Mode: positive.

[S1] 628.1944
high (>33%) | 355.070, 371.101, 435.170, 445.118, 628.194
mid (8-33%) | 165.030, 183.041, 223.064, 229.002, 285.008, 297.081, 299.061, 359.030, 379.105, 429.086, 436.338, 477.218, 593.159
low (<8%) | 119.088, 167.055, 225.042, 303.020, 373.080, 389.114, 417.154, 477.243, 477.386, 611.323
Likely siloxane background ion. RT = 4.0 min

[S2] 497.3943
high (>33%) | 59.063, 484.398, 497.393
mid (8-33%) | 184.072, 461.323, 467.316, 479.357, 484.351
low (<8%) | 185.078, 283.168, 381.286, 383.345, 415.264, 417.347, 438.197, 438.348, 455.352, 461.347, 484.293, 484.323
Best ion formula, uncertain: C28H53N2O5+. This ion alone may not settle the call. Some main peaks are unassigned, so the spectrum may be mixed. RT = 4.1 min

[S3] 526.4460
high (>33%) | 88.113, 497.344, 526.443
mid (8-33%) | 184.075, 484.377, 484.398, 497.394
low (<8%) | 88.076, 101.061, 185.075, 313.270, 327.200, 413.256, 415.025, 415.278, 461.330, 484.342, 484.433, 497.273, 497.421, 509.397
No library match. Formula: undetermined. Mass differences fit C3H6 to 484.398. Fragments with one fitting formula: 88.113 C5H14N+. RT = 4.1 min

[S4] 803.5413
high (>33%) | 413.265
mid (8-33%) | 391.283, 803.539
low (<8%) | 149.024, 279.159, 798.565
Best ion formula, uncertain: C48H76NaO8+. RT = 4.0 min.
Peaks: 803.539 = C48H76NaO8+ (precursor) | 413.265 = C24H38NaO4+

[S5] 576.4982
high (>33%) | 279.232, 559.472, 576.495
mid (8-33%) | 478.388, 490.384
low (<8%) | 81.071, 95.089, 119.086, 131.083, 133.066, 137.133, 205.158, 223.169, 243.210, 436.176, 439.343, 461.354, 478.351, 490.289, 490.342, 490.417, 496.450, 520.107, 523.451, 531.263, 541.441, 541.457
Best ion formula, uncertain: C36H66NO4+. RT = 4.0 min.
Peaks: 576.495 = C36H66NO4+ (precursor) | 559.472 = C36H63O4+ (loss of NH3) | 478.388 = C29H52NO4+ (loss of C7H14) | 279.232 = C18H31O2+ | 119.086 = C9H11+

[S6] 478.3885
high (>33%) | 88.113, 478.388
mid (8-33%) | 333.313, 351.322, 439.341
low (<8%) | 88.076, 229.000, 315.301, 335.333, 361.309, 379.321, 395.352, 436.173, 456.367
Best ion formula, uncertain: C29H52NO4+. A better scan would help confirm this. RT = 4.0 min.
Peaks: 478.388 = C29H52NO4+ (precursor) | 361.309 = C24H41O2+ | 333.313 = C23H41O+ | 88.113 = C5H14N+ | 88.076 = C4H10NO+

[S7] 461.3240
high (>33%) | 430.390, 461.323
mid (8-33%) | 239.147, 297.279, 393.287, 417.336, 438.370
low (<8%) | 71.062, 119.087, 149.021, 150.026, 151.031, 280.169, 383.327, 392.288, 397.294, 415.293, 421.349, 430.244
Best ion formula, uncertain: C26H46NaO5+. This ion alone may not settle the call. RT = 4.1 min

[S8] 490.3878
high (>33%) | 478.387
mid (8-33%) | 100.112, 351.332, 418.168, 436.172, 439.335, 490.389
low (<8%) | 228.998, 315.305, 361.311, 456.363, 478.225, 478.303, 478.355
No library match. Formula candidates: C30H52NO4+ (50% of fragment height). Fragments with one fitting formula: 100.112 C6H14N+. RT = 4.0 min

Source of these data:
Sample origin: Mus musculus
Time: 10 months
Treatment: maternal Mediterranean diet plus BPA
Material: plasma
Data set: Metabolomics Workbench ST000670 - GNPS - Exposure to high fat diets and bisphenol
